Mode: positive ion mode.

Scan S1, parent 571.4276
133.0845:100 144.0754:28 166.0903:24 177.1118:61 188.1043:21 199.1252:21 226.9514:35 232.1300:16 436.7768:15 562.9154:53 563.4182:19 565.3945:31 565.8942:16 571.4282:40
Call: Unassigned. Observed at 865 s.

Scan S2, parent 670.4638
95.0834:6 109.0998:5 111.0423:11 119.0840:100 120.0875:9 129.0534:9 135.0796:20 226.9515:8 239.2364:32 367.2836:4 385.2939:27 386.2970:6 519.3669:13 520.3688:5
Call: Tentative composition C40H64NO7+. Observed at 898 s.
Peak formulas, by exact mass: m/z 95.0834 C7H11+; m/z 109.0998 C8H13+; m/z 111.0423 C6H7O2+; m/z 119.0840 C9H11+; m/z 129.0534 C6H9O3+; m/z 135.0796 C9H11O+; m/z 239.2364 C16H31O+; m/z 519.3669 C31H51O6+

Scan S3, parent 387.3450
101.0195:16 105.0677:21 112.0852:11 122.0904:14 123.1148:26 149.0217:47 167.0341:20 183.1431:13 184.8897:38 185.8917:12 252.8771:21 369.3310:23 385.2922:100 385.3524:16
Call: Composition C23H47O4+; not identified further. This scan alone may not settle the call. Some main peaks are unassigned, so the spectrum may be mixed. Observed at 874 s.

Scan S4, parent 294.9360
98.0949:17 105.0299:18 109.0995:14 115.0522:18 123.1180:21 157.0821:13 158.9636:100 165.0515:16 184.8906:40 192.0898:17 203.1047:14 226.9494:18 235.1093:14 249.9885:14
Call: No annotation. Observed at 874 s.

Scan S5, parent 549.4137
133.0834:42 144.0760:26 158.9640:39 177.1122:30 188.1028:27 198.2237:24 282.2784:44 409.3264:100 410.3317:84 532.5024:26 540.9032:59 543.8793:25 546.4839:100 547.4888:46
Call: Unassigned. Observed at 869 s.

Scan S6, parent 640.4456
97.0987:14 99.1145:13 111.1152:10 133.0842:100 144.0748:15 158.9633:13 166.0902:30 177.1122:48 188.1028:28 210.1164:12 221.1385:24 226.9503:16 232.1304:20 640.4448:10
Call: Small ions: 111.1152 C8H15+, 99.1145 C7H15+, 97.0987 C7H13+. Observed at 862 s.

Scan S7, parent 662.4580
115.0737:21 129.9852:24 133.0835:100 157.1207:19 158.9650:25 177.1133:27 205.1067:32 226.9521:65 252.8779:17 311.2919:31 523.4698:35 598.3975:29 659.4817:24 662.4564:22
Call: Not annotated. Observed at 862 s.

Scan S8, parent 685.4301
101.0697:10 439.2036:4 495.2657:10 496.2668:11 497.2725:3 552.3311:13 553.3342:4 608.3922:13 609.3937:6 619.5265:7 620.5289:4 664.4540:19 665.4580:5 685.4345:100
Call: C42H63NaO4P+; most likely C42H63O4P as [M+Na]+. No structure assigned. Observed at 895 s.

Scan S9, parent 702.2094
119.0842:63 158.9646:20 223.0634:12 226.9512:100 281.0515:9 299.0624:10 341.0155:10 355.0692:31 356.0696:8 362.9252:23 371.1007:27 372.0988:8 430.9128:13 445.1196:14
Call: Likely siloxane background ion. This scan alone may not settle the call. Observed at 882 s.

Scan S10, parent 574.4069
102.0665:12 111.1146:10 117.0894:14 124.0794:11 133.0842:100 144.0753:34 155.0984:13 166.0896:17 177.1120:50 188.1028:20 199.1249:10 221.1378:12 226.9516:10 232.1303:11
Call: Small ions: 111.1146 C8H15+. Observed at 865 s.

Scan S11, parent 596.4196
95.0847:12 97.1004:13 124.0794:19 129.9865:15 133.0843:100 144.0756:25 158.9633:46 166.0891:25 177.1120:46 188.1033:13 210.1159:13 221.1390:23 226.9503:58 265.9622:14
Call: Small ions: 97.1004 C7H13+. Observed at 866 s.

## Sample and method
Organism or sample type: Xenorhabdus
Instrument: impact
Preparation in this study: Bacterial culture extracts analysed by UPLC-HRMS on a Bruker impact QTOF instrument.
Title: Xenorhabdus Photorhabdus GoetheUni
